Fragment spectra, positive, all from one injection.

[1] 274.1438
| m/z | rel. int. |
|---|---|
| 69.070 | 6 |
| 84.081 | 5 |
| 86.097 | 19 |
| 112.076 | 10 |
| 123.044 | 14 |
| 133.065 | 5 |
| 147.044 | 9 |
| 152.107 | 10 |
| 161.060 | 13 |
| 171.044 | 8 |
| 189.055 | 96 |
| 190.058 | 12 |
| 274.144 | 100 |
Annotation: Tentatively O=C(C=CC=Cc1ccc(O)c(O)c1)N1CCCCC1 (C16H19NO3, [M+H]+). Likely class: Piperidines. RT = 3.9 min.
Structure candidates for C16H19NO3 [M+H]+, most likely first: O=C(C=CC=Cc1ccc(O)c(O)c1)N1CCCCC1, p=0.66 | none of these, p=0.34
Assigned peaks: 274.144 = precursor | 189.055 = C11H9O3+ loss of C5H11N | 171.044 = C11H7O2+ | 161.060 = C10H9O2+ | 152.107 = C9H14NO+ | 147.044 = C9H7O2+ | 133.065 = C9H9O+ | 123.044 = C7H7O2+ | 112.076 = C6H10NO+ | 86.097 = C5H12N+ | 84.081 = C5H10N+ | 69.070 = C5H9+

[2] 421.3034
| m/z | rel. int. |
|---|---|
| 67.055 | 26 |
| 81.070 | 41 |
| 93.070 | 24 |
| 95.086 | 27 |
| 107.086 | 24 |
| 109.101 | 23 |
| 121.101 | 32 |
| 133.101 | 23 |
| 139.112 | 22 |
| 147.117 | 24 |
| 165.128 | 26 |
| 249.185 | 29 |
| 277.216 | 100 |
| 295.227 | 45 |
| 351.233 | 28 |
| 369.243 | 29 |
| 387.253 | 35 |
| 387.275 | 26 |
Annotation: C22H42N2NaO4+; most likely C22H42N2O4 as [M+Na]+. No structure assigned. Another ion of the same compound would help confirm this. RT = 3.9 min.
Assigned peaks: 295.227 = C18H31O3+ | 277.216 = C18H29O2+ | 249.185 = C16H25O2+ | 165.128 = C11H17O+ | 147.117 = C11H15+ | 139.112 = C9H15O+ | 133.101 = C10H13+ | 121.101 = C9H13+ | 109.101 = C8H13+ | 107.086 = C8H11+ | 95.086 = C7H11+ | 93.070 = C7H9+ | 81.070 = C6H9+ | 67.055 = C5H7+

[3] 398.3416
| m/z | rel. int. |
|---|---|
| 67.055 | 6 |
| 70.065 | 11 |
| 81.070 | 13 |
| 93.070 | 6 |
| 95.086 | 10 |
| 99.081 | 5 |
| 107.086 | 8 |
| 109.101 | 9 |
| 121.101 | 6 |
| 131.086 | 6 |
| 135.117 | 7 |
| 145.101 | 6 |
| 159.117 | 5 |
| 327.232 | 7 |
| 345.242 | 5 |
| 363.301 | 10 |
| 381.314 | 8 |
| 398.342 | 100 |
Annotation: Best ion formula, uncertain: C27H44NO+. Another ion of the same compound would help confirm this. RT = 3.9 min.
Assigned peaks: 398.342 = precursor | 381.314 = C27H41O+ loss of NH3 | 159.117 = C12H15+ | 145.101 = C11H13+ | 135.117 = C10H15+ | 131.086 = C10H11+ | 121.101 = C9H13+ | 109.101 = C8H13+ | 107.086 = C8H11+ | 99.081 = C6H11O+ | 95.086 = C7H11+ | 93.070 = C7H9+ | 81.070 = C6H9+ | 70.065 = C4H8N+ | 67.055 = C5H7+

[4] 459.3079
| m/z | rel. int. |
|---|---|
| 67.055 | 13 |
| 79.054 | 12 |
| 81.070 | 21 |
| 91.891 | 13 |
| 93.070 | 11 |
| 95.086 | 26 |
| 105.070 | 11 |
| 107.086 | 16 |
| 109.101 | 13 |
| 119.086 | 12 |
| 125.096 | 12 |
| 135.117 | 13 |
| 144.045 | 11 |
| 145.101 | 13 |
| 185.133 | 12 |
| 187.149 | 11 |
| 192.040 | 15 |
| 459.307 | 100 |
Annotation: Fragments with one fitting formula: 145.101 C11H13+, 135.117 C10H15+, 125.096 C8H13O+, 119.086 C9H11+, 109.101 C8H13+, 107.086 C8H11+, 105.070 C8H9+, 95.086 C7H11+, 93.070 C7H9+, 81.070 C6H9+, 79.054 C6H7+, 67.055 C5H7+. RT = 3.9 min

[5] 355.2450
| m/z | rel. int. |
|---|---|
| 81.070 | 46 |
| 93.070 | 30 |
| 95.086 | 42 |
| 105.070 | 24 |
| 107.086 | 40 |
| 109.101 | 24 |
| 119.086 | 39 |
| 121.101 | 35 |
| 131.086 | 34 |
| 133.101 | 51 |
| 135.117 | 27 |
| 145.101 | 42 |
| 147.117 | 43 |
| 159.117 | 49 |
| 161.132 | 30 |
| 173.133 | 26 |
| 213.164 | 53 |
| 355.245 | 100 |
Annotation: Fragments with one fitting formula: 173.133 C13H17+, 161.132 C12H17+, 159.117 C12H15+, 147.117 C11H15+, 145.101 C11H13+, 135.117 C10H15+, 133.101 C10H13+, 131.086 C10H11+, 121.101 C9H13+, 119.086 C9H11+, 109.101 C8H13+, 107.086 C8H11+, 105.070 C8H9+, 95.086 C7H11+, 93.070 C7H9+, 81.070 C6H9+. RT = 3.9 min

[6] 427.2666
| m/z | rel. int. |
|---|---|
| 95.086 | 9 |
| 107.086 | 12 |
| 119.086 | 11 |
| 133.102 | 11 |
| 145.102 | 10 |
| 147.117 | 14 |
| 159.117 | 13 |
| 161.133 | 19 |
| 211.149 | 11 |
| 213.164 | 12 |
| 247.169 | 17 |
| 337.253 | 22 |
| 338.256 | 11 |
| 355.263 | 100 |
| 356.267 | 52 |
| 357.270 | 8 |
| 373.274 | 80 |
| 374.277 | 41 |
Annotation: Best ion formula, uncertain: C21H40NaO7+. Another ion of the same compound would help confirm this. RT = 4.0 min

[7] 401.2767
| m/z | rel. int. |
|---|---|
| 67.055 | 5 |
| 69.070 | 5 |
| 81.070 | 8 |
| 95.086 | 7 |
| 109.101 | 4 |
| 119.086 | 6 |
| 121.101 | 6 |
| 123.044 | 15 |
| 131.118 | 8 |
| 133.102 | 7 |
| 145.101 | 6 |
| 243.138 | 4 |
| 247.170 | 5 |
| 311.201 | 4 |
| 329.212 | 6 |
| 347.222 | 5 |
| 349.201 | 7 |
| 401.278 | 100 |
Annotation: C22H38N2NaO3+; most likely C22H38N2O3 as [M+Na]+. No structure assigned. Another ion of the same compound would help confirm this. RT = 4.0 min.
Assigned peaks: 401.278 = precursor | 247.170 = C16H23O2+ | 145.101 = C11H13+ | 133.102 = C10H13+ | 131.118 = C6H15N2O+ | 123.044 = C7H7O2+ | 121.101 = C9H13+ | 119.086 = C9H11+ | 109.101 = C8H13+ | 95.086 = C7H11+ | 81.070 = C6H9+ | 69.070 = C5H9+ | 67.055 = C5H7+

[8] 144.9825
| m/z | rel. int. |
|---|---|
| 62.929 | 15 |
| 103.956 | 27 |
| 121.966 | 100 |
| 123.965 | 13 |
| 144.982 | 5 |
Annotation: Likely inorganic or metal-containing ion. RT = 4.0 min

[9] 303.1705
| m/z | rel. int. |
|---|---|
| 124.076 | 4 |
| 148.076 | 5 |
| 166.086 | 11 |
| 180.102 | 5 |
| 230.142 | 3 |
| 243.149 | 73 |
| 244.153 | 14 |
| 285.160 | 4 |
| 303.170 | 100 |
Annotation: [M+H]+ of C17H22N2O3; a weak lead is CCC1=C(C)C(=O)NC1=Cc1[nH]c(C)c(CCC(=O)O)c1C or something close to it. Likely class: Tetrapyrroles and derivatives. RT = 4.0 min.
Structure candidates for C17H22N2O3 [M+H]+, most likely first: CCC1=C(C)C(=O)NC1=Cc1[nH]c(C)c(CCC(=O)O)c1C, p=0.29 | CCC1=C(CC)C(=Cc2[nH]cc(CCC(=O)O)c2C)NC1=O, p=0.05 | CCC1=C(C)C(=O)NC1=Cc1cc(C)c(CCCC(=O)O)[nH]1, p=0.04 | none of these, p=0.62
Assigned peaks: 303.170 = precursor | 285.160 = C17H21N2O2+ loss of H2O | 243.149 = C15H19N2O+ loss of C2H4O2 | 180.102 = C10H14NO2+ | 166.086 = C9H12NO2+ | 148.076 = C9H10NO+ | 124.076 = C7H10NO+

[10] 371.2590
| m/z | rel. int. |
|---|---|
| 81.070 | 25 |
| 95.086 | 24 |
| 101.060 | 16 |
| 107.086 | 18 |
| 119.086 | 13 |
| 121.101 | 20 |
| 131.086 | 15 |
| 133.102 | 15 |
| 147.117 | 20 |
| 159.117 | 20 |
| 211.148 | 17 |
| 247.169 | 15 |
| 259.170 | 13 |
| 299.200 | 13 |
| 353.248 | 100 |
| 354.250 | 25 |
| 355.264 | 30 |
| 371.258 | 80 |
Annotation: Neutral losses: H2O to 353.248. Fragments with one fitting formula: 159.117 C12H15+, 147.117 C11H15+, 133.102 C10H13+, 131.086 C10H11+, 121.101 C9H13+, 119.086 C9H11+, 107.086 C8H11+, 101.060 C5H9O2+, 95.086 C7H11+, 81.070 C6H9+. RT = 4.0 min

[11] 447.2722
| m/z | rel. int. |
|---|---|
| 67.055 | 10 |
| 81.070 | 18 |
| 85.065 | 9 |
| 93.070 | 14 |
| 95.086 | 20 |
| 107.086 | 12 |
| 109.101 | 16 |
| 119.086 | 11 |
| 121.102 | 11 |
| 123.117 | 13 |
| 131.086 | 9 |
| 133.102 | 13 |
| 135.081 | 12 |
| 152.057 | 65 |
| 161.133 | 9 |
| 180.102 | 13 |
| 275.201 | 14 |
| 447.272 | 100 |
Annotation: Best ion formula, uncertain: C24H40NaO6+. This scan alone may not settle the call. RT = 4.0 min.
Assigned peaks: 447.272 = precursor | 275.201 = C18H27O2+ | 161.133 = C12H17+ | 135.081 = C9H11O+ | 133.102 = C10H13+ | 131.086 = C10H11+ | 123.117 = C9H15+ | 121.102 = C9H13+ | 119.086 = C9H11+ | 109.101 = C8H13+ | 107.086 = C8H11+ | 95.086 = C7H11+ | 93.070 = C7H9+ | 85.065 = C5H9O+ | 81.070 = C6H9+ | 67.055 = C5H7+

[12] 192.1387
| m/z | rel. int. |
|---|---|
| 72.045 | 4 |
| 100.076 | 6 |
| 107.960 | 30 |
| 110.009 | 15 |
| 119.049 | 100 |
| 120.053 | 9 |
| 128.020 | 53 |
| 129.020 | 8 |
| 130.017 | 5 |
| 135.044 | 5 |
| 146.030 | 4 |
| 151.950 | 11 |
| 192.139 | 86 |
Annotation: Composition C12H18NO+; not identified further. RT = 4.0 min

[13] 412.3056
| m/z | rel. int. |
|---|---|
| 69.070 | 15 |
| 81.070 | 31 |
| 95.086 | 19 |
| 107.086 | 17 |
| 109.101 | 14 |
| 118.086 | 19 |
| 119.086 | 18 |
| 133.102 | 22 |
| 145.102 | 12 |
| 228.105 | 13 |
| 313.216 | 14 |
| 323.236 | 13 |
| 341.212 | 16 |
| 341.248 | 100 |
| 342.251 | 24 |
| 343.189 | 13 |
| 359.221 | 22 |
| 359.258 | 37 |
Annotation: C23H42NO5+; most likely C23H38O5 as [M+NH4]+. No structure assigned. RT = 4.0 min.
Structure candidates for C23H38O5 [M+NH4]+, most likely first: Butaprost (free acid), CCCC1(C(O)CC=CC2C(O)CC(=O)C2CCCCCCC(=O)O)CCC1, p=0.30 | Gemeprost, CCCCC(C)(C)C(O)C=CC1C(O)CC(=O)C1CCCCC=CC(=O)OC, p=0.12 | C=CC(O)(CC=CC1C(O)CC(=O)C1CCCCCCC(=O)CO)CCCC, p=0.08 | CC(C)=CCC(C)(C)C(O)C=CC1C(O)CC(=O)C1CCCCCCC(=O)O, p=0.05 | C=C(CCC)C(C)(O)CC=CC1C(O)CC(=O)C1CCCCCCC(=O)CO, p=0.03 | none of these, p=0.42
Assigned peaks: 359.258 = C23H35O3+ loss of 2 H2O + NH3 | 341.248 = C23H33O2+ loss of H9NO3 | 313.216 = C21H29O2+ loss of C2H13NO3 | 145.102 = C11H13+ | 133.102 = C10H13+ | 119.086 = C9H11+ | 109.101 = C8H13+ | 107.086 = C8H11+ | 95.086 = C7H11+ | 81.070 = C6H9+ | 69.070 = C5H9+

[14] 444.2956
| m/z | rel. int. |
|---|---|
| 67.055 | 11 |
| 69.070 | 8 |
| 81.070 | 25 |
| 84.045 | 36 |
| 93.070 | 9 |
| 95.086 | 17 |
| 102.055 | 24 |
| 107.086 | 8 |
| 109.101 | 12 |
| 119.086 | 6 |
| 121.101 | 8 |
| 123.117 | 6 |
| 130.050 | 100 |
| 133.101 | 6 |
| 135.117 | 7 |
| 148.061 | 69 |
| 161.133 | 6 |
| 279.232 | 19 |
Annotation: [M+H]+ of C23H41NO7; a weak lead is 2-(17-carboxyheptadecanoylamino)pentanedioic acid, O=C(O)CCCCCCCCCCCCCCCCC(=O)NC(CCC(=O)O)C(=O)O or something close to it. Likely class: Carboxylic acids and derivatives. RT = 4.0 min.
Structure candidates for C23H41NO7 [M+H]+, most likely first: 2-(17-carboxyheptadecanoylamino)pentanedioic acid, O=C(O)CCCCCCCCCCCCCCCCC(=O)NC(CCC(=O)O)C(=O)O, p=0.17 | O=C(O)CCC(NC(=O)CCCCCCCC1OC1CCCCCCCCO)C(=O)O (in silico), p=0.05 | CCCCCCC(O)CC1OC1CCCCCCCC(=O)NC(CCC(=O)O)C(=O)O (in silico), p=0.04 | none of these, p=0.74
Assigned peaks: 279.232 = C18H31O2+ | 161.133 = C12H17+ | 148.061 = C5H10NO4+ | 135.117 = C10H15+ | 133.101 = C10H13+ | 130.050 = C5H8NO3+ | 123.117 = C9H15+ | 121.101 = C9H13+ | 119.086 = C9H11+ | 109.101 = C8H13+ | 107.086 = C8H11+ | 102.055 = C4H8NO2+ | 95.086 = C7H11+ | 93.070 = C7H9+ | 84.045 = C4H6NO+ | 81.070 = C6H9+ | 69.070 = C5H9+ | 67.055 = C5H7+

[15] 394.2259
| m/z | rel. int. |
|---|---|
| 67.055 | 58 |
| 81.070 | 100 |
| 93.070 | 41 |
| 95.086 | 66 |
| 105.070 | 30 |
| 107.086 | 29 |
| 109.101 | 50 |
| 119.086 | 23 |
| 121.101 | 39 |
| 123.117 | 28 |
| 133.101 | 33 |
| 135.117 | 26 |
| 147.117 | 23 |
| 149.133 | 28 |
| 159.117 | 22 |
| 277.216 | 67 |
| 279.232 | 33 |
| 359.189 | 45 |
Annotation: C18H36NO6S+; most likely C18H32O6S as [M+NH4]+. No structure assigned. RT = 4.0 min.
Assigned peaks: 359.189 = C18H31O5S+ loss of H2O + NH3 | 159.117 = C12H15+ | 149.133 = C11H17+ | 147.117 = C11H15+ | 135.117 = C10H15+ | 133.101 = C10H13+ | 123.117 = C9H15+ | 121.101 = C9H13+ | 119.086 = C9H11+ | 109.101 = C8H13+ | 107.086 = C8H11+ | 105.070 = C8H9+ | 95.086 = C7H11+ | 93.070 = C7H9+ | 81.070 = C6H9+ | 67.055 = C5H7+

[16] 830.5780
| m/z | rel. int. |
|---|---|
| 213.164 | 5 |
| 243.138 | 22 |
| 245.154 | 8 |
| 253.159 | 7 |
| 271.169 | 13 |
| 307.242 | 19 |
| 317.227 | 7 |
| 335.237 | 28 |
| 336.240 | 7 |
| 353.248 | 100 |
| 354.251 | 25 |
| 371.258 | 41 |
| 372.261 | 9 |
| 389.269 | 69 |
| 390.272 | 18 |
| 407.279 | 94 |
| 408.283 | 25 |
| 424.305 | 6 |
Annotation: [2M+NH4]+ of C24H38O5; probably 3-alpha-7-beta-12-keto, CC(CCC(=O)O)C1CCC2C3C(O)CC4CC(O)CCC4(C)C3CC(=O)C12C or a near isomer. Likely class: Steroids and steroid derivatives. Another ion of the same compound would help confirm this. RT = 4.1 min.
Assigned peaks: 424.305 = C24H42NO5+ | 407.279 = C24H39O5+ | 389.269 = C24H37O4+ | 371.258 = C24H35O3+ | 353.248 = C24H33O2+ | 335.237 = C24H31O+ | 317.227 = C24H29+ | 307.242 = C23H31+ | 271.169 = C18H23O2+ | 253.159 = C18H21O+ | 245.154 = C16H21O2+ | 243.138 = C16H19O2+ | 213.164 = C16H21+

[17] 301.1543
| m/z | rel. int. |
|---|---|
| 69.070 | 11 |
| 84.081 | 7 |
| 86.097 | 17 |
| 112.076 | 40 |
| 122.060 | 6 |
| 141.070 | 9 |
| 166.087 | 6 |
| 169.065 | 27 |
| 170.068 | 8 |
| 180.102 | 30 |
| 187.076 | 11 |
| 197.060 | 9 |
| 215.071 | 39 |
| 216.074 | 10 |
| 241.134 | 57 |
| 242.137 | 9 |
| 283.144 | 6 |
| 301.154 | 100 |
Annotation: C17H21N2O3+; most likely C17H20N2O3 as [M+H]+. No structure assigned. This scan alone may not settle the call. RT = 4.1 min.
Structure candidates for C17H20N2O3 [M+H]+, most likely first: C=CC1=C(C)C(=O)NC1=Cc1[nH]c(C)c(CCC(=O)O)c1C, p=0.22 | C=CC1=C(C)C(=Cc2[nH]c(C)c(CCC(=O)O)c2C)NC1=O, p=0.09 | none of these, p=0.69
Assigned peaks: 301.154 = precursor | 283.144 = C17H19N2O2+ loss of H2O | 241.134 = C15H17N2O+ loss of C2H4O2 | 215.071 = C13H11O3+ loss of C4H10N2 | 197.060 = C13H9O2+ | 187.076 = C12H11O2+ | 180.102 = C10H14NO2+ | 169.065 = C12H9O+ | 166.087 = C9H12NO2+ | 141.070 = C11H9+ | 122.060 = C7H8NO+ | 112.076 = C6H10NO+ | 86.097 = C5H12N+ | 84.081 = C5H10N+ | 69.070 = C5H9+

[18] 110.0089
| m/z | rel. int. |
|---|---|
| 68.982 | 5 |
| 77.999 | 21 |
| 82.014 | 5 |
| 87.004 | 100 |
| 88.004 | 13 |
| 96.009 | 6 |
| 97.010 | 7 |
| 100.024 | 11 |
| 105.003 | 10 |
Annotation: Likely magnesium adduct ion: MgC3H4NO2+. RT = 4.1 min

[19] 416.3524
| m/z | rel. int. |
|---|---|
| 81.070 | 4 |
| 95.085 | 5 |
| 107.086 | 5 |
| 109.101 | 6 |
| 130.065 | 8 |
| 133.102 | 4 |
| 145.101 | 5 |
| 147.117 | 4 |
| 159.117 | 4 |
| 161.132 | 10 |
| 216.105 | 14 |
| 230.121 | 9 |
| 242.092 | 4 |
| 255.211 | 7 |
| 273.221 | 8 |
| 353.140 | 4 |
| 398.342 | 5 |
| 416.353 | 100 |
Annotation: Composition C27H46NO2+; not identified further. RT = 4.1 min.
Assigned peaks: 416.353 = precursor | 398.342 = C27H44NO+ loss of H2O | 273.221 = C19H29O+ | 255.211 = C19H27+ | 161.132 = C12H17+ | 159.117 = C12H15+ | 147.117 = C11H15+ | 145.101 = C11H13+ | 133.102 = C10H13+ | 130.065 = C9H8N+ | 109.101 = C8H13+ | 107.086 = C8H11+ | 95.085 = C7H11+ | 81.070 = C6H9+

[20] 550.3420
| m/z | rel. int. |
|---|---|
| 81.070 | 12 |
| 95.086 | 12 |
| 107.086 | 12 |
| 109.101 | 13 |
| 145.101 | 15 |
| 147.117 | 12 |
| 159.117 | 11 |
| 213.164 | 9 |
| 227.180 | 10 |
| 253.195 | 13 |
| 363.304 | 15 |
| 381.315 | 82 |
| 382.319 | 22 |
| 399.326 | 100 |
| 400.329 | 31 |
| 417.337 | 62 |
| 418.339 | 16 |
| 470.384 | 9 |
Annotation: Composition C27H52NO8S+; not identified further. RT = 4.1 min

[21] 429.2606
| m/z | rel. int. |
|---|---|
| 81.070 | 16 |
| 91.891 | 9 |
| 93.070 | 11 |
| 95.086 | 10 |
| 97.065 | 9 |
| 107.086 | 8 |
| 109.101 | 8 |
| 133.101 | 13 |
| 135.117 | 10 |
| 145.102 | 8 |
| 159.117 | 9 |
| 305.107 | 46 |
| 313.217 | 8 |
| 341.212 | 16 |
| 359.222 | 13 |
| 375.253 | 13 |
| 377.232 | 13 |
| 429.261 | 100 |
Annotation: Best ion formula, uncertain: C24H38NaO5+. RT = 4.1 min.
Assigned peaks: 429.261 = precursor | 375.253 = C23H35O4+ loss of CH3NaO | 359.222 = C22H31O4+ loss of C2H7NaO | 341.212 = C22H29O3+ loss of C2H9NaO2 | 313.217 = C21H29O2+ | 159.117 = C12H15+ | 145.102 = C11H13+ | 135.117 = C10H15+ | 133.101 = C10H13+ | 109.101 = C8H13+ | 107.086 = C8H11+ | 97.065 = C6H9O+ | 95.086 = C7H11+ | 93.070 = C7H9+ | 81.070 = C6H9+

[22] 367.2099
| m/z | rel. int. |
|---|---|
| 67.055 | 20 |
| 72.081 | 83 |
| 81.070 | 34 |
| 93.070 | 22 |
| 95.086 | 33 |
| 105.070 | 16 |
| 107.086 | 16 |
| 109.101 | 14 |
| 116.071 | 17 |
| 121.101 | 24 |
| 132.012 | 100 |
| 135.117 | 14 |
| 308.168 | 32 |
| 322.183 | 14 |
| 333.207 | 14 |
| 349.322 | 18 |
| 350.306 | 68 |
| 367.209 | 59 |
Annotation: Fragments with one fitting formula: 135.117 C10H15+, 121.101 C9H13+, 116.071 C5H10NO2+, 109.101 C8H13+, 107.086 C8H11+, 105.070 C8H9+, 95.086 C7H11+, 93.070 C7H9+, 81.070 C6H9+, 72.081 C4H10N+, 67.055 C5H7+. RT = 4.1 min

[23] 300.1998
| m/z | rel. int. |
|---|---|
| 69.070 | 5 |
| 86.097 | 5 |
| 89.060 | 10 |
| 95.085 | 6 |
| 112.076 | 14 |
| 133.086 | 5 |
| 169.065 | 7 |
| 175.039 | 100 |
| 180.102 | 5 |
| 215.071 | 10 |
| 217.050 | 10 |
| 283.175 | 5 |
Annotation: Composition C16H30NO2S+; not identified further. This scan alone may not settle the call. Some main peaks are unassigned, so the spectrum may be mixed. RT = 4.2 min

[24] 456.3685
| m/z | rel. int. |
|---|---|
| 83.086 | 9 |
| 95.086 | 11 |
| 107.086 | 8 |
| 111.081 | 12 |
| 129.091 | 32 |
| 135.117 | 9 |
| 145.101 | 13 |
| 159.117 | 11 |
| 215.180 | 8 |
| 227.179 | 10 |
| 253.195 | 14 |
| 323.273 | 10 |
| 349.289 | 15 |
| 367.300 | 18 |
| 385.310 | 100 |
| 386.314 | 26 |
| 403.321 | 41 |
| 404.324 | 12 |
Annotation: [M+NH4]+ of C26H46O5; a weak lead is CC(O)C(O)CCC(C)C1CCC2C3C(O)CC4CC(O)CCC4(C)C3CC(O)C12C or something close to it. Likely class: Steroids and steroid derivatives. RT = 4.2 min.
Structure candidates for C26H46O5 [M+NH4]+, most likely first: CC(O)C(O)CCC(C)C1CCC2C3C(O)CC4CC(O)CCC4(C)C3CC(O)C12C, p=0.22 | CC(CCC(O)CCO)C1CCC2C3C(O)CC4CC(O)CCC4(C)C3CC(O)C12C, p=0.13 | none of these, p=0.65
Assigned peaks: 403.321 = C26H43O3+ loss of 2 H2O + NH3 | 385.310 = C26H41O2+ loss of H9NO3 | 367.300 = C26H39O+ loss of H11NO4 | 323.273 = C24H35+ | 227.179 = C17H23+ | 215.180 = C16H23+ | 159.117 = C12H15+ | 145.101 = C11H13+ | 135.117 = C10H15+ | 129.091 = C7H13O2+ | 111.081 = C7H11O+ | 107.086 = C8H11+ | 95.086 = C7H11+ | 83.086 = C6H11+

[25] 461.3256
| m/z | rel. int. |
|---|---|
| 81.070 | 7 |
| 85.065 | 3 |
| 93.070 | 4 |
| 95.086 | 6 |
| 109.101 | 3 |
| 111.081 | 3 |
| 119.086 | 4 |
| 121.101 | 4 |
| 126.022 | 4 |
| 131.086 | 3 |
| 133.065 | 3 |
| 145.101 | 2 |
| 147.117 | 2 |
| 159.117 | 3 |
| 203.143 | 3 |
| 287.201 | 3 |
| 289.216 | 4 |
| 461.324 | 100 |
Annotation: Formula candidates: C28H45O5+, score 0.64. Assuming C28H45O5+: peaks explained: 289.216 C19H29O2+, 287.201 C19H27O2+, 203.143 C14H19O+, 159.117 C12H15+, 147.117 C11H15+, 145.101 C11H13+, 133.065 C9H9O+, 131.086 C10H11+, 121.101 C9H13+, 119.086 C9H11+, 111.081 C7H11O+, 109.101 C8H13+, 95.086 C7H11+, 93.070 C7H9+, 85.065 C5H9O+, 81.070 C6H9+. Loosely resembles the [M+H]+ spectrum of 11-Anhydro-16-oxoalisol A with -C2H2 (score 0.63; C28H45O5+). RT = 4.2 min

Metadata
Organism or sample type: Homo sapiens
Mass spectrometer: Q Exactive
Preparation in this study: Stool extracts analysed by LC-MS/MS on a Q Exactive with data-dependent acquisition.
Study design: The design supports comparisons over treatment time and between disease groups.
Time: week 2
Material: feces
Clinical group: Crohn's disease
Data set: Untargeted Metabolomics Samples UCSD
